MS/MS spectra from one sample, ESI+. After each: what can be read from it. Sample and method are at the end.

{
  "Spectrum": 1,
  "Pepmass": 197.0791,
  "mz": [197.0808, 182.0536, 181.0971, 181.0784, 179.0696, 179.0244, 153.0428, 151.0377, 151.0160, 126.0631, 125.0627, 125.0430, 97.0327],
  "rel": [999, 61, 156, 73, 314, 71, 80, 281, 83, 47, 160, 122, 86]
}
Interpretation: Ion formula C10H13O4+; adduct and structure open. A better scan would help confirm this. Eluted at 133 s.

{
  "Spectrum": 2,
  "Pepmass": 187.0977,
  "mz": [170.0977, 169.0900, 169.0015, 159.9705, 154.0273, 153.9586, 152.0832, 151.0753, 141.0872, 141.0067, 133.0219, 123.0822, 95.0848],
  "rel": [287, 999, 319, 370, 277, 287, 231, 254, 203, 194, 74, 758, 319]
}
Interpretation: Losses from the precursor: CH2O2 + H2O to 123.0822. Fragments with one fitting formula: 123.0822 C8H11O+. Eluted at 133 s.

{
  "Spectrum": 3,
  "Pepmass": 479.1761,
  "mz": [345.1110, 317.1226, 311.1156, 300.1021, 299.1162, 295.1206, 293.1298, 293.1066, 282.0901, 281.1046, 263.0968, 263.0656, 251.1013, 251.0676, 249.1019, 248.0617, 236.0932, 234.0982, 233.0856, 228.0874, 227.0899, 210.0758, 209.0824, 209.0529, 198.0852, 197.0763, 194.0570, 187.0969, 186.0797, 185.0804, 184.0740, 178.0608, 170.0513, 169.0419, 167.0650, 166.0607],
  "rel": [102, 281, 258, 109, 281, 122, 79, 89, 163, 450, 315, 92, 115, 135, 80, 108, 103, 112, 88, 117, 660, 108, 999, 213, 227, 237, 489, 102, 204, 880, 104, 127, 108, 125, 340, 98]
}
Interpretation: [M+H]+ of C20H30O13; a weak lead is COc1cc(OC2OC(COC3OCC(O)C(O)C3O)C(O)C(O)C2O)cc(OC)c1OC or something close to it. (p = 0.57). Eluted at 134 s.
Fragment ions: m/z 317.1226 C14H21O8+ (loss of C6H10O5) | m/z 311.1156 C15H19O7+ (loss of C5H12O6) | m/z 295.1206 C15H19O6+ (loss of C5H12O7) | m/z 281.1046 C14H17O6+ (loss of C6H14O7) | m/z 251.0676 C16H11O3+ | m/z 227.0899 C11H15O5+ | m/z 209.0824 C11H13O4+ | m/z 187.0969 C9H15O4+ | m/z 185.0804 C9H13O4+
Structure candidates for C20H30O13 [M+H]+, most likely first: Kelampayoside A, COc1cc(OC2OC(COC3OCC(O)(CO)C3O)C(O)C(O)C2O)cc(OC)c1OC, p=17% | COc1cc(OC2OC(COC3OCC(O)C(O)C3O)C(O)C(O)C2O)cc(OC)c1OC, p=9% | other, p=74%

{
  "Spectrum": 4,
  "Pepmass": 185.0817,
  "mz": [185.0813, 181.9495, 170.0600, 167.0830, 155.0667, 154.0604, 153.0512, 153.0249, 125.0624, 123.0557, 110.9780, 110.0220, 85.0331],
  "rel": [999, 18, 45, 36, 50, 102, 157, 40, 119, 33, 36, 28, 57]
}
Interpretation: Ion formula probably C9H13O4+. Possibly formed in the source. Eluted at 135 s.

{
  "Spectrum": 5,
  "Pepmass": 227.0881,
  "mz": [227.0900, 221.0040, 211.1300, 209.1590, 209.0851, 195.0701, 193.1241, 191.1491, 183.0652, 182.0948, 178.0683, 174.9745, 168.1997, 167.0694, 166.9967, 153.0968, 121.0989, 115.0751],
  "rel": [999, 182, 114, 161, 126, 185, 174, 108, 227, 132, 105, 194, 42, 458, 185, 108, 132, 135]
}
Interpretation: Ion formula probably C11H15O5+. A better scan would help confirm this. Eluted at 136 s.

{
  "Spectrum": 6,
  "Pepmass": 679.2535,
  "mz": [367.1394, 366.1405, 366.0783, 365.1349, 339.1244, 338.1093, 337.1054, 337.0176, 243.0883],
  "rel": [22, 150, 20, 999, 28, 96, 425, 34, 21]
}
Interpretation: Candidate ion formulas, none certain: C28H43N2O17+ (98% of fragment height). Eluted at 137 s.

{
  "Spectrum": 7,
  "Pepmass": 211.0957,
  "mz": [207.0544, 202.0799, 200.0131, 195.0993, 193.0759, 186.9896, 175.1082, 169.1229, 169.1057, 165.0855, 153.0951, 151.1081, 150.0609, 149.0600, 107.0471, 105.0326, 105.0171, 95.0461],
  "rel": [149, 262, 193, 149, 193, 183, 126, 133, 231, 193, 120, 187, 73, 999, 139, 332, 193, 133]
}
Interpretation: Ion formula C11H15O4+; adduct and structure open. A better scan would help confirm this. Eluted at 138 s.

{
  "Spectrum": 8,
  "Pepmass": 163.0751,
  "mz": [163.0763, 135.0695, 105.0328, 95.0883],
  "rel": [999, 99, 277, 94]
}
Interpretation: Likely formula C10H10O2 ([M+H]+, ion C10H11O2+). (p = 0.81). Eluted at 139 s.
Fragment ions: m/z 163.0763 C10H11O2+ precursor | m/z 105.0328 C7H5O+ (loss of C3H6O)
Structure candidates for C10H10O2 [M+H]+, most likely first: Allyl benzoate, C=CCOC(=O)c1ccccc1, p=25% | Benzoylacetone, CC(=O)CC(=O)c1ccccc1, p=17% | 1-(7-methoxycyclohepta-1,3,4,6-tetraen-1-yl)ethanone, COC1=CC=C=CC=C1C(C)=O, p=14% | other, p=44%

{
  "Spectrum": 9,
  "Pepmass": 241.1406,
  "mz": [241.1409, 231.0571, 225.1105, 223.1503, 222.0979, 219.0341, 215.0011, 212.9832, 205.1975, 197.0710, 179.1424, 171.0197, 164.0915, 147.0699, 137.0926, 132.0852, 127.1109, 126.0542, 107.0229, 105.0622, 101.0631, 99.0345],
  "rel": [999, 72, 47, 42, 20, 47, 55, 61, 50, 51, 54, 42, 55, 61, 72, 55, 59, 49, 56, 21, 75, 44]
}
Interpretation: Ion formula probably C13H21O4+. The call may need more than this one scan. Eluted at 139 s.

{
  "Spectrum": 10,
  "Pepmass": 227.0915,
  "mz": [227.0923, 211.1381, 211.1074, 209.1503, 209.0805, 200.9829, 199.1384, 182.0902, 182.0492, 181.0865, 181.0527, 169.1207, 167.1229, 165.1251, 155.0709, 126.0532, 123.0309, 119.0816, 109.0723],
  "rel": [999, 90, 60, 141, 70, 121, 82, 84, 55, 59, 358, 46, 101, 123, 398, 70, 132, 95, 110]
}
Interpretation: Ion formula probably C11H15O5+. A better scan would help confirm this. Eluted at 141 s.

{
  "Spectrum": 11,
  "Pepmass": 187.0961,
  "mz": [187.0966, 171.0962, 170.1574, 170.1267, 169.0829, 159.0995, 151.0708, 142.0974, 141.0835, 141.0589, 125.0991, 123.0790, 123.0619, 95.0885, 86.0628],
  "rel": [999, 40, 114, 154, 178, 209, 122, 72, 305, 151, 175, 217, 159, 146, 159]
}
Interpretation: Ion formula C9H15O4+; adduct and structure open. A better scan would help confirm this. Eluted at 141 s.

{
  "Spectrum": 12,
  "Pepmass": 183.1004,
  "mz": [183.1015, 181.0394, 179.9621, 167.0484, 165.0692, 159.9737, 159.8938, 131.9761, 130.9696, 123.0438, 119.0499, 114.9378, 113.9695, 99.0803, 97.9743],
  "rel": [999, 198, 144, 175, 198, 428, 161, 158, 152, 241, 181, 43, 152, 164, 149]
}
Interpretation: Ion formula probably C10H15O3+. A better scan would help confirm this. Eluted at 141 s.

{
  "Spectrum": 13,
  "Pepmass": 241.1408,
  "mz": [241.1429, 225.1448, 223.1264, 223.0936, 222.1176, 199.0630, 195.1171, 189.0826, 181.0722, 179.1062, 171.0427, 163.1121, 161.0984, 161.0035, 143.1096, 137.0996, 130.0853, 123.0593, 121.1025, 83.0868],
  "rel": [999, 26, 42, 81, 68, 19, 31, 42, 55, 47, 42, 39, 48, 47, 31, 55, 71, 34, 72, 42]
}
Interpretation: Fragments with one fitting formula: 121.1025 C9H13+, 83.0868 C6H11+. Eluted at 142 s.

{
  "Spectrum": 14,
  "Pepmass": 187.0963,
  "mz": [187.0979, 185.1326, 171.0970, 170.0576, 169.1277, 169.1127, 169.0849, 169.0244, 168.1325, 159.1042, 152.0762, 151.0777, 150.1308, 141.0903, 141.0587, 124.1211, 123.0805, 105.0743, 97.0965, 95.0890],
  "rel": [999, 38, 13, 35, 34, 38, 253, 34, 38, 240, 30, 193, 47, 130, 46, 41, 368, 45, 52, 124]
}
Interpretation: Likely formula C9H14O4 ([M+H]+, ion C9H15O4+). Eluted at 144 s.

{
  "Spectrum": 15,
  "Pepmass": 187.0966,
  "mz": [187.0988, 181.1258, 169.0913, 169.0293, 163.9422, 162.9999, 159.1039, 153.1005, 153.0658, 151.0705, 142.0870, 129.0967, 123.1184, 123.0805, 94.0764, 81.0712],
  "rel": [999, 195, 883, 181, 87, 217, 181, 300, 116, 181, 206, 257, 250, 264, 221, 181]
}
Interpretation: Losses from the precursor: CH2O2 + H2O to 123.0805. Fragments with one fitting formula: 81.0712 C6H9+. Eluted at 145 s.

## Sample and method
Source given for the study: environmental samples
Mass spectrometer: maXis
Treatment: cadaver decomposition
Material: soil swab near human cadaver
Setting: semi-arid steppe facility
Method: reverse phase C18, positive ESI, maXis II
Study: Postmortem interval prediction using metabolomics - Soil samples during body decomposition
